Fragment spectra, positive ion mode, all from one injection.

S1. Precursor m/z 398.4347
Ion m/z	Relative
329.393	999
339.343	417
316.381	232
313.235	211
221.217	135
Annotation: Best ion formula, uncertain: C26H56NO+. Some main peaks are unassigned, so the spectrum may be mixed. Retention 3999 s.

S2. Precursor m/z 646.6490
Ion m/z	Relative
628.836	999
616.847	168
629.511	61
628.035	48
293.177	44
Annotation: Best ion formula, uncertain: C43H84NO2+. A better scan would help confirm this. Some main peaks are unassigned, so the spectrum may be mixed. Retention 3999 s.

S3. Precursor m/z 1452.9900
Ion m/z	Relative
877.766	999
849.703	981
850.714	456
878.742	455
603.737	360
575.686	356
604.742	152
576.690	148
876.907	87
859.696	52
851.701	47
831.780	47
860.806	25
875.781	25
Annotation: Best ion formula, uncertain: C79H146NaO17P2+. The selected precursor is its M+1 isotope peak. Retention 4002 s.

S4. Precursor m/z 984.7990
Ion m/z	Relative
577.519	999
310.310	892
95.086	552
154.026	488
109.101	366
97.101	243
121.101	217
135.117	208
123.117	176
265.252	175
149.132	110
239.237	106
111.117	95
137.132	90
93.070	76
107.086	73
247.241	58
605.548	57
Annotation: C57H111NO9P+; most likely C57H110NO9P as [M+H]+. No structure assigned. Retention 4002 s.
Chance of each structure for C57H110NO9P [M+H]+: CCCCCCCCC=CCCCCCCCC(=O)OC(COC(=O)CCCCCCCCCCCCCCC)COP(=O)(O)OCCNC(=O)CCCCCCCCCCCCCCCCC, p=19% | CCCCCCCCC=CCCCCCCCC(=O)OCC(COP(=O)(O)OCCNC(=O)CCCCCCCCCCCCCCCCC)OC(=O)CCCCCCCCCCCCCCC, p=9% | not listed, p=72%

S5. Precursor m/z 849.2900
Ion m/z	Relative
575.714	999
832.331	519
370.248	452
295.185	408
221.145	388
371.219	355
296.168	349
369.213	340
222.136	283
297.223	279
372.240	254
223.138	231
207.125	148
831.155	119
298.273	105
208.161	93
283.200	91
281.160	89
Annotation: Likely siloxane background ion. A better scan would help confirm this. Retention 4006 s.

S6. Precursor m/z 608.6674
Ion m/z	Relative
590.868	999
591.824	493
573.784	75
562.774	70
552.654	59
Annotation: Likely inorganic or metal-containing ion. Retention 4006 s.

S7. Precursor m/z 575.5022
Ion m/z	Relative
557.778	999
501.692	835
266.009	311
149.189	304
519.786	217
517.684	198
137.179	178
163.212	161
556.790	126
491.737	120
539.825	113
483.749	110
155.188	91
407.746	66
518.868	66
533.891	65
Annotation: Likely inorganic or metal-containing ion. Retention 4008 s.

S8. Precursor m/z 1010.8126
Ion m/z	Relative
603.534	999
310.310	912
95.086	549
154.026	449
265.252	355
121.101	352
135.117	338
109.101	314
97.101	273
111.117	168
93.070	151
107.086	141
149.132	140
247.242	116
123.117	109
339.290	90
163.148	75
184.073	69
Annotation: C59H113NO9P+; most likely C59H112NO9P as [M+H]+. No structure assigned. Likely class: Glycerophospholipids. Retention 4009 s.
Chance of each structure for C59H112NO9P [M+H]+: CCCCCCCCC=CCCCCCCCC(=O)OCC(COP(=O)(O)OCCNC(=O)CCCCCCCCCCCCCCCCC)OC(=O)CCCCCCCC=CCCCCCCCC, p=43% | not listed, p=57%

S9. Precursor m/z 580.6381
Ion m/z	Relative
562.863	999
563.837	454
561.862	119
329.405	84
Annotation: Ion formula C39H82NO+; adduct and structure open. A better scan would help confirm this. Retention 4009 s.

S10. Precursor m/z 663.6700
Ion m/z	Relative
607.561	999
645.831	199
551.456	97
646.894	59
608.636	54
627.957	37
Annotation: Likely inorganic or metal-containing ion. Retention 4012 s.

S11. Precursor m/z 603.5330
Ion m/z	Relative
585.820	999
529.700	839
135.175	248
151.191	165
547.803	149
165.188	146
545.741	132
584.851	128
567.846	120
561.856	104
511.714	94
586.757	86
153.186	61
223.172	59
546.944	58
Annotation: Best ion formula, uncertain: C39H71O4+. Retention 4014 s.

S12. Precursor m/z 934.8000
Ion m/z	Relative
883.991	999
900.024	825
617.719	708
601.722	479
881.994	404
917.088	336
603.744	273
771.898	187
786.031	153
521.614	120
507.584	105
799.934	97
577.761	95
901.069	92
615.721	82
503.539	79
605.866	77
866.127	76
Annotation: Best ion formula, uncertain: C57H108NO8+. A better scan would help confirm this. Some main peaks are unassigned, so the spectrum may be mixed. Retention 4017 s.

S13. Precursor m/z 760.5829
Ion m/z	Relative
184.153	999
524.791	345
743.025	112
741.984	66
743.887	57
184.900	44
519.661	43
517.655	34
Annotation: Best ion formula, uncertain: C42H83NO8P+. A better scan would help confirm this. Some main peaks are unassigned, so the spectrum may be mixed. Retention 4018 s.

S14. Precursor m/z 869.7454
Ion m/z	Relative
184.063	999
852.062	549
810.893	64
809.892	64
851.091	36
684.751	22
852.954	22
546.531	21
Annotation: Likely the lipid SM 46:2;O2 (C51H101N2O6P, [M+H]+). A better scan would help confirm this. Retention 4022 s.

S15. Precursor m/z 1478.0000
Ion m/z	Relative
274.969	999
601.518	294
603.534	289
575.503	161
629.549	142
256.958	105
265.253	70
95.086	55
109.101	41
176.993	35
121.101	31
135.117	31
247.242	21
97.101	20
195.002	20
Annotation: A weak lead: CL 72:5, C81H148O17P2, [M+Na]+. Retention 4025 s.

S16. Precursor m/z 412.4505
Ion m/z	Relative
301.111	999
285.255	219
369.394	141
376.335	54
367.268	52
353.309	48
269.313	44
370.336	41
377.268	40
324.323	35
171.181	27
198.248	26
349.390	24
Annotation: Ion formula C27H58NO+; adduct and structure open. A better scan would help confirm this. Some main peaks are unassigned, so the spectrum may be mixed. Retention 4026 s.

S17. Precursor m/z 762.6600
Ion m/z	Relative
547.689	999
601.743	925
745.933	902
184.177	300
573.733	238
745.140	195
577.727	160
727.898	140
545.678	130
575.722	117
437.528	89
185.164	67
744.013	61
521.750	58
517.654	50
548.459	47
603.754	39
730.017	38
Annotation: Ion formula C47H88NO6+; adduct and structure open. A better scan would help confirm this. Some main peaks are unassigned, so the spectrum may be mixed. Retention 4027 s.

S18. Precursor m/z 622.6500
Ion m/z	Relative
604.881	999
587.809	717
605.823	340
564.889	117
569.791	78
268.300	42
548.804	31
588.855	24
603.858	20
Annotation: Best ion formula, uncertain: C41H84NO2+. A better scan would help confirm this. Some main peaks are unassigned, so the spectrum may be mixed. Retention 4029 s.

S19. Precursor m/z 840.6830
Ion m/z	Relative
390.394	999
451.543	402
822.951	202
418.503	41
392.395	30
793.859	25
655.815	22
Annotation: Ion formula C49H95NO7P+; adduct and structure open. A better scan would help confirm this. Some main peaks are unassigned, so the spectrum may be mixed. Retention 4030 s.

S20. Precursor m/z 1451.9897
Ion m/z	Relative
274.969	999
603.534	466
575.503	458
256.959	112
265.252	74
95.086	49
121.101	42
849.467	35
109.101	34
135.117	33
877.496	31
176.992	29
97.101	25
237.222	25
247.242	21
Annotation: C79H146NaO17P2+; most likely C79H146O17P2 as [M+Na]+. No structure assigned. Likely class: Glycerophospholipids. Retention 4031 s.

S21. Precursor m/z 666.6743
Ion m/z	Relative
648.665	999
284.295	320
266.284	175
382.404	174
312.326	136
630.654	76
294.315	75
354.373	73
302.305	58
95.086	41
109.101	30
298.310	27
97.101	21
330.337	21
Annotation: A weak lead: Cer 43:0;O2, C43H87NO3, [M+H]+. Retention 4032 s.

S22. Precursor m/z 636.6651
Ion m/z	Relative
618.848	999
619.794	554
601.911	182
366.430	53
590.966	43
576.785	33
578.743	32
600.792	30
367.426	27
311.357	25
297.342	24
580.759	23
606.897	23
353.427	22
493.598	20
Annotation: Likely inorganic or metal-containing ion. Retention 4032 s.

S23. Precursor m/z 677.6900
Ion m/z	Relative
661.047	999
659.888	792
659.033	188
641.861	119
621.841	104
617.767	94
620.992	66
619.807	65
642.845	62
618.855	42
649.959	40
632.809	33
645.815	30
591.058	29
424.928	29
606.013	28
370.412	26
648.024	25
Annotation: Likely inorganic or metal-containing ion. Retention 4033 s.

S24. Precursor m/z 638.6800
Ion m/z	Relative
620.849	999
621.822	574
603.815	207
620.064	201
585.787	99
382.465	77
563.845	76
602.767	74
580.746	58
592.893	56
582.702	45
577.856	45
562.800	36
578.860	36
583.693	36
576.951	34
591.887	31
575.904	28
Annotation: Best ion formula, uncertain: C42H88NO2+. Retention 4034 s.

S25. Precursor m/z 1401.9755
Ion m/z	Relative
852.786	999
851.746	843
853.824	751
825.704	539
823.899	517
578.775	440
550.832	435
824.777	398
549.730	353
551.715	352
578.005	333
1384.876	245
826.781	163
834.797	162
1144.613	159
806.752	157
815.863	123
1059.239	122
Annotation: Best ion formula, uncertain: C77H143O17P2+. This ion alone may not settle the call. Some main peaks are unassigned, so the spectrum may be mixed. Retention 4036 s.

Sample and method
Source: Homo sapiens
Acquired on: LTQ Orbitrap Velos
Preparation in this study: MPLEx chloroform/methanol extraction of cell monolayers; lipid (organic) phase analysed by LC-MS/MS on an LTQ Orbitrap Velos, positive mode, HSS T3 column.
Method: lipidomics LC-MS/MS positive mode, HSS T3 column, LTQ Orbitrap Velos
Material: primary human airway epithelial cells
Time: 0 h
Treatment: icMERS-CoV infection
Title: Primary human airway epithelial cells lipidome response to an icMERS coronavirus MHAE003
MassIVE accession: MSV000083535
